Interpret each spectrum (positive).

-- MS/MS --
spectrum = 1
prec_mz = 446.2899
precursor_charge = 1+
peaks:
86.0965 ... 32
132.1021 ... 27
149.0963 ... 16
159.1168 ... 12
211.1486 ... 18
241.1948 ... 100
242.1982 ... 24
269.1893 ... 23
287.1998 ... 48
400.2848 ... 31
Ion C26H40NO5+, likely [M+H]+ of C26H39NO5; structure open. Confidence 0.78. Retention time: 5.0 min.
Peak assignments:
  400.2848 C25H38NO3+
  287.1998 C19H27O2+
  269.1893 C19H25O+
  241.1948 C18H25+
  211.1486 C16H19+
  159.1168 C12H15+
  149.0963 C10H13O+
  132.1021 C6H14NO2+
  86.0965 C5H12N+

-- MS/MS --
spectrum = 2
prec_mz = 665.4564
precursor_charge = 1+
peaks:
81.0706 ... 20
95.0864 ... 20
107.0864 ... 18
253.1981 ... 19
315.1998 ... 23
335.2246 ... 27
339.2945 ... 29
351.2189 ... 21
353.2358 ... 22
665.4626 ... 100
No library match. No formula scored well. Low-mass fragments fit 107.0864 C8H11+, 95.0864 C7H11+, 81.0706 C6H9+. Retention time: 5.1 min.

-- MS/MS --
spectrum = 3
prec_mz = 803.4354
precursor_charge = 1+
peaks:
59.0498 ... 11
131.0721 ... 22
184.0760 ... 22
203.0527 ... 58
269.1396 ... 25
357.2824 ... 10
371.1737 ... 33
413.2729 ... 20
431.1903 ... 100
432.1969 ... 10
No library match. No formula scored well. Low-mass fragments fit 59.0498 C3H7O+. Retention time: 5.1 min.

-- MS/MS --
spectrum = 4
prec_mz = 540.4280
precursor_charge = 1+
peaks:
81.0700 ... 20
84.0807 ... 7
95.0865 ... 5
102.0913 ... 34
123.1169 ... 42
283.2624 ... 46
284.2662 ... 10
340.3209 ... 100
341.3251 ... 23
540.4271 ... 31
Ion C31H58NO6+, likely [M+H]+ of C31H57NO6; structure open. Likely class: Fatty Acyls. Confidence 0.78. Retention time: 5.4 min.
Possible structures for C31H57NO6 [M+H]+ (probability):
  CCCCCCCCCCCCCCCC(=O)OCCN1C(C)(C)CC(OC(=O)CCC(=O)O)CC1(C)C (in silico): 0.23
  something else: 0.77
Peak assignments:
  540.4271 precursor
  340.3209 C21H42NO2+
  283.2624 C18H35O2+
  123.1169 C9H15+
  102.0913 C5H12NO+
  95.0865 C7H11+
  84.0807 C5H10N+
  81.0700 C6H9+

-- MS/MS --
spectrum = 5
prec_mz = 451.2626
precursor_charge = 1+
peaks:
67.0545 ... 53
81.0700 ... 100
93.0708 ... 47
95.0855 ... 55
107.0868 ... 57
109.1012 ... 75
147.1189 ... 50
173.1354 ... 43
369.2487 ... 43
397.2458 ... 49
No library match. No formula scored well. Low-mass fragments fit 109.1012 C8H13+, 95.0855 C7H11+, 93.0708 C7H9+, 81.0700 C6H9+, 67.0545 C5H7+. Retention time: 4.9 min.

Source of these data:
Organism or sample type: Mus musculus
Instrument: Q-Exactive
Preparation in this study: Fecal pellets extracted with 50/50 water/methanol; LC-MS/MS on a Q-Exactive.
Dose: 8 weeks
Medium: high-fat diet
Time: collection 16
Extract: 50/50 water/methanol
Material: feces
Cage: 2
Latitude and longitude as deposited: 32.84 N, 117.26 W
Setting: In chamber
Treatment: intermittent hypoxia (IHH)
Genotype: LDLR knockout
Project: Mouse Fecal Metabolites
Tags: Mouse, Fecal, Feces
Accession: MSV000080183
